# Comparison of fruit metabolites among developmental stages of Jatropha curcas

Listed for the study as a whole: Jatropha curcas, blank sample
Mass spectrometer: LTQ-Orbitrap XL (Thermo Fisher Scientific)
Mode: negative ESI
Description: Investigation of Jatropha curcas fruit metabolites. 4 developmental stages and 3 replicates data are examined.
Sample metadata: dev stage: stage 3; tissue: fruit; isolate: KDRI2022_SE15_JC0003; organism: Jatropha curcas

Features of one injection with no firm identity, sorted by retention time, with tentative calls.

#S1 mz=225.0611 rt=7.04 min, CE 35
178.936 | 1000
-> Tentative composition C7H13O8-. This ion alone may not settle the call. Much of the strong signal is not assigned to this ion.

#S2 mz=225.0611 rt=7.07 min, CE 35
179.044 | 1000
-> Tentative composition C7H13O8-. This ion alone may not settle the call. Much of the strong signal is not assigned to this ion.

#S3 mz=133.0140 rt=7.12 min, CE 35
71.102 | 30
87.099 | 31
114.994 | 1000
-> Tentative composition C4H5O5-. This scan alone may not settle the call. Much of the strong signal is not assigned to this ion.

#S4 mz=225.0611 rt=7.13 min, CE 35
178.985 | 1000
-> Tentative composition C7H13O8-. This scan alone may not settle the call. Much of the strong signal is not assigned to this ion.

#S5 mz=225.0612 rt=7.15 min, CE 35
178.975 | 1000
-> Tentative composition C7H13O8-. This scan alone may not settle the call. Much of the strong signal is not assigned to this ion.

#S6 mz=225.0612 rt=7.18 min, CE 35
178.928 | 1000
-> Tentative composition C7H13O8-. This scan alone may not settle the call. Much of the strong signal is not assigned to this ion.

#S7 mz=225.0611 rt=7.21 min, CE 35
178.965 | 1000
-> Tentative composition C7H13O8-. This scan alone may not settle the call. Much of the strong signal is not assigned to this ion.

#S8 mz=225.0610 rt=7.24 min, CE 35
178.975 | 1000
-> Tentative composition C7H13O8-. This scan alone may not settle the call. Much of the strong signal is not assigned to this ion.

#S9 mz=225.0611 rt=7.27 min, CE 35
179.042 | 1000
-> Tentative composition C7H13O8-. This scan alone may not settle the call. Much of the strong signal is not assigned to this ion.

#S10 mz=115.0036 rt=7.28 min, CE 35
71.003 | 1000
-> Tentative composition C4H3O4-. This ion alone may not settle the call. Much of the strong signal is not assigned to this ion.

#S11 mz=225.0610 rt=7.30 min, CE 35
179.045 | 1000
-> Tentative composition C7H13O8-. This scan alone may not settle the call. Much of the strong signal is not assigned to this ion.

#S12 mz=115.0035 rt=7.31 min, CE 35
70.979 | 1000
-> Tentative composition C4H3O4-. This ion alone may not settle the call. Much of the strong signal is not assigned to this ion.

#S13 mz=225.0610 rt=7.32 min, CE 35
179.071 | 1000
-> Tentative composition C7H13O8-. This scan alone may not settle the call. Much of the strong signal is not assigned to this ion.

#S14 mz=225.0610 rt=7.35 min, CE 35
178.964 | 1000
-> Tentative composition C7H13O8-. This scan alone may not settle the call. Much of the strong signal is not assigned to this ion.

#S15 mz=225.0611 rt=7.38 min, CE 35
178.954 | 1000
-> Tentative composition C7H13O8-. This scan alone may not settle the call. Much of the strong signal is not assigned to this ion.

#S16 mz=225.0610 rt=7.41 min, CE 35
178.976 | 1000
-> Tentative composition C7H13O8-. This scan alone may not settle the call. Much of the strong signal is not assigned to this ion.

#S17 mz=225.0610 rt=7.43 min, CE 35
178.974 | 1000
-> Tentative composition C7H13O8-. This scan alone may not settle the call. Much of the strong signal is not assigned to this ion.

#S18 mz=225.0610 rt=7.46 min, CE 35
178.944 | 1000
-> Tentative composition C7H13O8-. This scan alone may not settle the call. Much of the strong signal is not assigned to this ion.

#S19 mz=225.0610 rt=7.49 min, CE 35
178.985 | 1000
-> Tentative composition C7H13O8-. This scan alone may not settle the call. Much of the strong signal is not assigned to this ion.

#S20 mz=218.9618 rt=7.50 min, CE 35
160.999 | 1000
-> Tentative composition C8H5Cl2O3-. This scan alone may not settle the call. Much of the strong signal is not assigned to this ion.

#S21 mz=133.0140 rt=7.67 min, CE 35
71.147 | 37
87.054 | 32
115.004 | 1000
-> Tentatively Malic acid, O=C(O)CC(O)C(=O)O (C4H6O5, [M-H]-). This scan alone may not settle the call.
Peaks:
115.004: C4H3O4-
Candidates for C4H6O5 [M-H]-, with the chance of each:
Malic acid, O=C(O)CC(O)C(=O)O, p=0.69
something else, p=0.31

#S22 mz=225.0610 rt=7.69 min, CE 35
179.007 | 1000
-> Tentative composition C7H13O8-. This ion alone may not settle the call. Much of the strong signal is not assigned to this ion.
